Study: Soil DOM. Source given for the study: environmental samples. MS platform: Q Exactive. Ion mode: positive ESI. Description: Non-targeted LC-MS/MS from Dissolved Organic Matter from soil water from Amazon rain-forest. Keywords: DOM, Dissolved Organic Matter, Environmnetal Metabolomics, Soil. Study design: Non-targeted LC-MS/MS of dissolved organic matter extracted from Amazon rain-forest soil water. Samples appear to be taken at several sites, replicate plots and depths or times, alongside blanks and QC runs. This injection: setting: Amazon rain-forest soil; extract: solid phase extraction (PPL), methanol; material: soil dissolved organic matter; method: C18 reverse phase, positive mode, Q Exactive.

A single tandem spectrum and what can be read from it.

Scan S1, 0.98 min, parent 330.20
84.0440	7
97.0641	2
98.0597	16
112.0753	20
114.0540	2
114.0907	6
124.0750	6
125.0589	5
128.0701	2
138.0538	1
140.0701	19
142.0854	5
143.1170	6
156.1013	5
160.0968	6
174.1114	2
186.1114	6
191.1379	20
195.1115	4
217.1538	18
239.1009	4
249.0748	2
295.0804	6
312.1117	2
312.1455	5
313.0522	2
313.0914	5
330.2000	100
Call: Small ions: 160.0968 C7H14NO3+, 156.1013 C8H14NO2+, 143.1170 C7H15N2O+, 140.0701 C7H10NO2+, 128.0701 C6H10NO2+, 125.0589 C7H9O2+, 124.0750 C7H10NO+, 114.0907 C6H12NO+, 114.0540 C5H8NO2+, 112.0753 C6H10NO+, 98.0597 C5H8NO+, 97.0641 C6H9O+, 84.0440 C4H6NO+. Possible markers: 84.0440 (glutamate or glutamine fragment).
